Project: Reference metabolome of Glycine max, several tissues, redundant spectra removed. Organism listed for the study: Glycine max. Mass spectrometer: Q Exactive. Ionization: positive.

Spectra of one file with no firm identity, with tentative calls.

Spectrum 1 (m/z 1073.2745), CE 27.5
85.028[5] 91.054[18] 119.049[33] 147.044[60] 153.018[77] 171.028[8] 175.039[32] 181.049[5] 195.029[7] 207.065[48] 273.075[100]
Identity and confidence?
By mass alone: 91.054 C7H7+, 85.028 C4H5O2+. No confident formula. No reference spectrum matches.

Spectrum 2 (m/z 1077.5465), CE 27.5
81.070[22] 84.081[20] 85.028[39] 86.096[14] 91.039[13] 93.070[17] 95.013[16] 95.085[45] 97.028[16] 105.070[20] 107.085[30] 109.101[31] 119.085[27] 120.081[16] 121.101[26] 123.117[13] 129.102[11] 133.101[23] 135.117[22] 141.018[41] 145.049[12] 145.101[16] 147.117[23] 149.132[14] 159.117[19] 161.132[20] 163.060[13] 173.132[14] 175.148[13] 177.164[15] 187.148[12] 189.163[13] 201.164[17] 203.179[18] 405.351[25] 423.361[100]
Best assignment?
By mass alone: 173.132 C13H17+, 161.132 C12H17+, 159.117 C12H15+, 149.132 C11H17+, 147.117 C11H15+, 145.101 C11H13+, 145.049 C6H9O4+, 141.018 C6H5O4+, 135.117 C10H15+, 133.101 C10H13+, 129.102 C6H13N2O+, 123.117 C9H15+, 121.101 C9H13+, 120.081 C8H10N+, 119.085 C9H11+, 109.101 C8H13+, 107.085 C8H11+, 105.070 C8H9+, 97.028 C5H5O2+, 95.085 C7H11+, 95.013 C5H3O2+, 93.070 C7H9+, 91.039 C3H7O3+, 86.096 C5H12N+, 85.028 C4H5O2+, 84.081 C5H10N+, 81.070 C6H9+. No confident formula. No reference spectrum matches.

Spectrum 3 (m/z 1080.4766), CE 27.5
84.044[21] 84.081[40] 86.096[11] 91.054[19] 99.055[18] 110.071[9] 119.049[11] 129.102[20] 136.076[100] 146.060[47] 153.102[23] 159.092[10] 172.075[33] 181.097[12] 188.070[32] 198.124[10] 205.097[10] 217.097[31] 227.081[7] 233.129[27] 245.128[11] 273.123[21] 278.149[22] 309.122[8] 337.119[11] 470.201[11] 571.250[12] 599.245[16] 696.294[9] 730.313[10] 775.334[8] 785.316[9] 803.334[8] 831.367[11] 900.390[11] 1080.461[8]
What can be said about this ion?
By mass alone: 159.092 C10H11N2+, 153.102 C8H13N2O+, 136.076 C8H10NO+, 129.102 C6H13N2O+, 110.071 C5H8N3+, 99.055 C4H7N2O+, 91.054 C7H7+, 86.096 C5H12N+, 84.081 C5H10N+, 84.044 C4H6NO+. No confident formula. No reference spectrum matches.

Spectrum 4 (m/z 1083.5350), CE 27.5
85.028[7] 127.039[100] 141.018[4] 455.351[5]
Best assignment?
By mass alone: 127.039 C6H7O3+, 85.028 C4H5O2+. No confident formula. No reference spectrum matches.

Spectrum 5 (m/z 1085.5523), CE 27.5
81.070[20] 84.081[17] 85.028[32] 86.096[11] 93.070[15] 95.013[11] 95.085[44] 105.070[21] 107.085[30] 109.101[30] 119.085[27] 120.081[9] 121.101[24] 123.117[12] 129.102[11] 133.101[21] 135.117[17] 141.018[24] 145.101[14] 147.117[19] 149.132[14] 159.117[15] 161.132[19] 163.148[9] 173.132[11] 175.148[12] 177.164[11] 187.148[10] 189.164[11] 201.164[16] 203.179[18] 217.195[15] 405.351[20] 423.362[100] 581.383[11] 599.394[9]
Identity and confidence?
By mass alone: 173.132 C13H17+, 163.148 C12H19+, 161.132 C12H17+, 159.117 C12H15+, 149.132 C11H17+, 147.117 C11H15+, 145.101 C11H13+, 141.018 C6H5O4+, 135.117 C10H15+, 133.101 C10H13+, 129.102 C6H13N2O+, 123.117 C9H15+, 121.101 C9H13+, 120.081 C8H10N+, 119.085 C9H11+, 109.101 C8H13+, 107.085 C8H11+, 105.070 C8H9+, 95.085 C7H11+, 95.013 C5H3O2+, 93.070 C7H9+, 86.096 C5H12N+, 85.028 C4H5O2+, 84.081 C5H10N+, 81.070 C6H9+. No confident formula. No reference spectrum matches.

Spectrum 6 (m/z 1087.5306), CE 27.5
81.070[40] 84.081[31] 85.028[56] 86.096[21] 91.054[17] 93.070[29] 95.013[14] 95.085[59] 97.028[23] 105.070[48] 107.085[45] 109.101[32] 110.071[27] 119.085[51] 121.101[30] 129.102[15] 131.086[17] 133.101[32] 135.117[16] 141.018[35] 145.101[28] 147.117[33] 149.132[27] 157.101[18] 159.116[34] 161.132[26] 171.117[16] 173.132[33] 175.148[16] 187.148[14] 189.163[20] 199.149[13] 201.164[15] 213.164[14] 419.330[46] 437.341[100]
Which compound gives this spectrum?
By mass alone: 173.132 C13H17+, 171.117 C13H15+, 161.132 C12H17+, 159.116 C12H15+, 157.101 C12H13+, 149.132 C11H17+, 147.117 C11H15+, 145.101 C11H13+, 141.018 C6H5O4+, 135.117 C10H15+, 133.101 C10H13+, 131.086 C10H11+, 129.102 C6H13N2O+, 121.101 C9H13+, 119.085 C9H11+, 110.071 C5H8N3+, 109.101 C8H13+, 107.085 C8H11+, 105.070 C8H9+, 97.028 C5H5O2+, 95.085 C7H11+, 95.013 C5H3O2+, 93.070 C7H9+, 91.054 C7H7+, 86.096 C5H12N+, 85.028 C4H5O2+, 84.081 C5H10N+, 81.070 C6H9+. No confident formula. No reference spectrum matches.

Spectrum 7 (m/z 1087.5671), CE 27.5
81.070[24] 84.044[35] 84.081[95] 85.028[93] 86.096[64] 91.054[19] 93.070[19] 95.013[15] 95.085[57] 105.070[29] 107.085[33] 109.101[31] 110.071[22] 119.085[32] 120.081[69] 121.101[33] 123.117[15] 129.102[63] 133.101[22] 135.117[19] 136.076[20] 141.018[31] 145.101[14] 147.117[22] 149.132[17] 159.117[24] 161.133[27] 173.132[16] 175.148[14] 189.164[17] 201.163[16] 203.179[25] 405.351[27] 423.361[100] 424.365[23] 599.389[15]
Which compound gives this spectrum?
By mass alone: 173.132 C13H17+, 161.133 C12H17+, 159.117 C12H15+, 149.132 C11H17+, 147.117 C11H15+, 145.101 C11H13+, 136.076 C8H10NO+, 135.117 C10H15+, 133.101 C10H13+, 129.102 C6H13N2O+, 123.117 C9H15+, 121.101 C9H13+, 120.081 C8H10N+, 119.085 C9H11+, 110.071 C5H8N3+, 109.101 C8H13+, 107.085 C8H11+, 105.070 C8H9+, 95.085 C7H11+, 95.013 C5H3O2+, 93.070 C7H9+, 91.054 C7H7+, 86.096 C5H12N+, 85.028 C4H5O2+, 84.081 C5H10N+, 84.044 C4H6NO+, 81.070 C6H9+. No confident formula. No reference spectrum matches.

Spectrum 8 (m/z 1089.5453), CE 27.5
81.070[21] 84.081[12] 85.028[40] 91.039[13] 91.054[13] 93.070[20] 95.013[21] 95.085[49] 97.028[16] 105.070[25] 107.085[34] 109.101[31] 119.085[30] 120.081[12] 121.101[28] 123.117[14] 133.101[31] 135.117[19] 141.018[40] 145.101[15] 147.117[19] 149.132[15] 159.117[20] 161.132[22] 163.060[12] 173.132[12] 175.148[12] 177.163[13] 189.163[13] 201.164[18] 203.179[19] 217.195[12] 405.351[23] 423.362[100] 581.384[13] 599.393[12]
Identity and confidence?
By mass alone: 173.132 C13H17+, 163.060 C6H11O5+, 161.132 C12H17+, 159.117 C12H15+, 149.132 C11H17+, 147.117 C11H15+, 145.101 C11H13+, 141.018 C6H5O4+, 135.117 C10H15+, 133.101 C10H13+, 123.117 C9H15+, 121.101 C9H13+, 120.081 C8H10N+, 119.085 C9H11+, 109.101 C8H13+, 107.085 C8H11+, 105.070 C8H9+, 97.028 C5H5O2+, 95.085 C7H11+, 95.013 C5H3O2+, 93.070 C7H9+, 91.054 C7H7+, 91.039 C3H7O3+, 85.028 C4H5O2+, 84.081 C5H10N+, 81.070 C6H9+. No confident formula. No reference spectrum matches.

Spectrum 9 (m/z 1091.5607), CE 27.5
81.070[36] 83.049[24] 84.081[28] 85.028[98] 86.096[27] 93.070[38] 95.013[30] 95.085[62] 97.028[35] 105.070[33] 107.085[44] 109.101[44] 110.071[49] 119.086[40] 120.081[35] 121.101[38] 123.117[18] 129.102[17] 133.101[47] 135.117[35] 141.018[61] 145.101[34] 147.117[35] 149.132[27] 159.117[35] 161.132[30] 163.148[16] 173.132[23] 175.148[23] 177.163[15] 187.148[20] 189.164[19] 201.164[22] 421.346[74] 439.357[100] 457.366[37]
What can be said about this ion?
By mass alone: 173.132 C13H17+, 163.148 C12H19+, 161.132 C12H17+, 159.117 C12H15+, 149.132 C11H17+, 147.117 C11H15+, 145.101 C11H13+, 135.117 C10H15+, 133.101 C10H13+, 129.102 C6H13N2O+, 123.117 C9H15+, 121.101 C9H13+, 120.081 C8H10N+, 119.086 C9H11+, 110.071 C5H8N3+, 109.101 C8H13+, 107.085 C8H11+, 105.070 C8H9+, 97.028 C5H5O2+, 95.085 C7H11+, 95.013 C5H3O2+, 93.070 C7H9+, 86.096 C5H12N+, 85.028 C4H5O2+, 84.081 C5H10N+, 83.049 C5H7O+, 81.070 C6H9+. No confident formula. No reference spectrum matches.

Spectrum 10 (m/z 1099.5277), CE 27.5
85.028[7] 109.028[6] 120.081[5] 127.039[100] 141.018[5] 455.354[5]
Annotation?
By mass alone: 141.018 C6H5O4+, 127.039 C6H7O3+, 109.028 C6H5O2+, 85.028 C4H5O2+. No confident formula. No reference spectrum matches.

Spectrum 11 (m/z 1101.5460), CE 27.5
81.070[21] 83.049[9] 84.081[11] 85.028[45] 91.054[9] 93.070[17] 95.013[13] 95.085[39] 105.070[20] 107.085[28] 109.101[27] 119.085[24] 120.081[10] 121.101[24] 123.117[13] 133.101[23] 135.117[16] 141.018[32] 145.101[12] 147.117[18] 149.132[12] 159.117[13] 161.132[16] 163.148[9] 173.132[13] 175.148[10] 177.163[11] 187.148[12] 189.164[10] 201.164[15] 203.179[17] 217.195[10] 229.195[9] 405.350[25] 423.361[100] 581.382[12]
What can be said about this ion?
By mass alone: 173.132 C13H17+, 163.148 C12H19+, 161.132 C12H17+, 159.117 C12H15+, 149.132 C11H17+, 147.117 C11H15+, 145.101 C11H13+, 141.018 C6H5O4+, 135.117 C10H15+, 133.101 C10H13+, 123.117 C9H15+, 121.101 C9H13+, 120.081 C8H10N+, 119.085 C9H11+, 109.101 C8H13+, 107.085 C8H11+, 105.070 C8H9+, 95.085 C7H11+, 95.013 C5H3O2+, 93.070 C7H9+, 91.054 C7H7+, 85.028 C4H5O2+, 84.081 C5H10N+, 83.049 C5H7O+, 81.070 C6H9+. No confident formula. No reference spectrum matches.

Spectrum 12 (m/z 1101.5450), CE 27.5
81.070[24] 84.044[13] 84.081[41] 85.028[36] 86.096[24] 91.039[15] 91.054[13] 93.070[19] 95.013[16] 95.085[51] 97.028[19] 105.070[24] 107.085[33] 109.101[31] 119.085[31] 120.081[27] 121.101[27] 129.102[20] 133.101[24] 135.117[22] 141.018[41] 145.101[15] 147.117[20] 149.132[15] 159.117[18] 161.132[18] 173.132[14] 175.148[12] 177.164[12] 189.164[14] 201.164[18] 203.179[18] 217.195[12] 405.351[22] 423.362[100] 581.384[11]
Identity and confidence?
By mass alone: 173.132 C13H17+, 161.132 C12H17+, 159.117 C12H15+, 149.132 C11H17+, 147.117 C11H15+, 145.101 C11H13+, 141.018 C6H5O4+, 135.117 C10H15+, 133.101 C10H13+, 129.102 C6H13N2O+, 121.101 C9H13+, 120.081 C8H10N+, 119.085 C9H11+, 109.101 C8H13+, 107.085 C8H11+, 105.070 C8H9+, 97.028 C5H5O2+, 95.085 C7H11+, 95.013 C5H3O2+, 93.070 C7H9+, 91.054 C7H7+, 91.039 C3H7O3+, 86.096 C5H12N+, 85.028 C4H5O2+, 84.081 C5H10N+, 84.044 C4H6NO+, 81.070 C6H9+. No confident formula. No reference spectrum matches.

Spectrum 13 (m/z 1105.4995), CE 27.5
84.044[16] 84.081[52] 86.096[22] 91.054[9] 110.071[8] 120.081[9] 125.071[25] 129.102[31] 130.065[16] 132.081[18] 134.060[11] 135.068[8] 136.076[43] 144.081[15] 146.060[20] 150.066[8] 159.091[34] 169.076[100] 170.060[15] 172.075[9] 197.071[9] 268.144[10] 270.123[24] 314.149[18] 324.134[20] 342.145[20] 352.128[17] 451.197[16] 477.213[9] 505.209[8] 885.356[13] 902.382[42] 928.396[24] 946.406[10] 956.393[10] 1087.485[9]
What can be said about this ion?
By mass alone: 159.091 C10H11N2+, 144.081 C10H10N+, 136.076 C8H10NO+, 132.081 C9H10N+, 130.065 C9H8N+, 129.102 C6H13N2O+, 125.071 C6H9N2O+, 120.081 C8H10N+, 110.071 C5H8N3+, 91.054 C7H7+, 86.096 C5H12N+, 84.081 C5H10N+, 84.044 C4H6NO+. No confident formula. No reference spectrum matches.

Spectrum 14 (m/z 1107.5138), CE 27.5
84.044[8][C4H6NO+] 84.081[6][C5H10N+] 86.096[6][C5H12N+] 91.054[20][C7H7+] 107.049[6][C7H7O+] 115.054[5][C9H7+] 119.049[15][C8H7O+] 130.065[19][C9H8N+] 132.081[29][C9H10N+] 136.075[100][C8H10NO+] 142.065[5][C10H8N+] 144.081[15][C10H10N+] 146.060[73][C9H8NO+] 159.091[73][C10H11N2+] 160.075[6][C10H10NO+] 169.076[58][C11H9N2+] 170.060[16][C11H8NO+] 174.055[6][C10H8NO2+] 181.097[9][C9H13N2O2+] 187.086[5][C11H11N2O+] 197.071[8][C12H9N2O+] 245.128[13][C14H17N2O2+] 268.144[5][C16H18N3O+] 273.123[34][C15H17N2O3+] 301.154[9][C17H21N2O3+] 318.180[8][C17H24N3O3+] 384.154[4][C20H22N3O5+] 401.181[10] 419.188[8] 542.239[12] 560.249[8] 570.234[9] 587.260[11] 588.245[8] 930.413[6] 958.407[13]
Best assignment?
Likely formula C56H70N10O14 ([M+H]+, ion C56H71N10O14+). (p = 0.71)

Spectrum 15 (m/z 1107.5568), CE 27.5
81.070[31][C6H9+] 85.028[76][C4H5O2+] 91.039[33][C3H7O3+] 93.070[33][C7H9+] 95.013[38][C5H3O2+] 95.085[70][C7H11+] 97.028[43][C5H5O2+] 105.070[38][C8H9+] 107.085[49][C8H11+] 109.101[50][C8H13+] 119.085[41][C9H11+] 121.101[41][C9H13+] 123.116[18][C9H15+] 127.039[23][C6H7O3+] 131.085[15][C10H11+] 133.101[49][C10H13+] 135.117[27][C10H15+] 141.018[74][C6H5O4+] 145.049[22][C6H9O4+] 145.101[29][C11H13+] 147.116[29][C11H15+] 149.133[31][C11H17+] 159.117[36][C12H15+] 161.132[19][C12H17+] 163.060[20][C6H11O5+] 173.132[24][C13H17+] 175.148[18][C13H19+] 187.147[18][C14H19+] 189.163[17][C14H21+] 201.163[35][C15H21+] 203.179[25][C15H23+] 215.180[17][C16H23+] 219.174[18][C15H23O+] 421.346[91][C30H45O+] 439.356[100][C30H47O2+] 457.366[61][C30H49O3+]
Which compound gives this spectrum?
[M+H]+ of C53H86O24; a weak lead is CC1(C)CC2C3=CCC4C5(C)CCC(OC6OC(C(=O)O)C(O)C(O)C6OC6OC(CO)C(O)C(O)C6OC6OC(CO)C(O)C(O)C6O)C(C)(CO)C5CCC4(C)C3(C)CCC2(C)C(OC2OCC(O)C(O)C2O)C1O or something close to it. (p = 0.52).
Candidates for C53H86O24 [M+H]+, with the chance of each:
  Soyasaponin A2, CC1(C)CC2C3=CCC4C5(C)CCC(OC6OC(C(=O)O)C(O)C(O)C6OC6OC(CO)C(O)C(O)C6O)C(C)(CO)C5CCC4(C)C3(C)CCC2(C)C(OC2OCC(O)C(OC3OC(CO)C(O)C(O)C3O)C2O)C1O, p=0.30
  CC1(C)CC2C3=CCC4C5(C)CCC(OC6OC(C(=O)O)C(O)C(O)C6OC6OC(CO)C(O)C(O)C6O)C(C)(CO)C5CCC4(C)C3(C)CCC2(C)C(OC2OCC(O)C(O)C2OC2OC(CO)C(O)C(O)C2O)C1O, p=0.12
  CC1(C)CC2C3=CCC4C5(C)CCC(OC6OC(C(=O)O)C(O)C(O)C6OC6OC(CO)C(O)C(O)C6OC6OC(CO)C(O)C(O)C6O)C(C)(CO)C5CCC4(C)C3(C)CCC2(C)C(OC2OCC(O)C(O)C2O)C1O, p=0.06
  CC1(C)CC(O)C2(CO)C(O)CC3(C)C(=CCC4C5(C)CCC(OC6OC(C(=O)O)C(O)C(OC7OCC(O)C(O)C7OC7OC(CO)C(O)C(O)C7O)C6OC6OC(CO)C(O)C(O)C6O)C(C)(C)C5CCC43C)C2C1, p=0.06
  something else, p=0.46
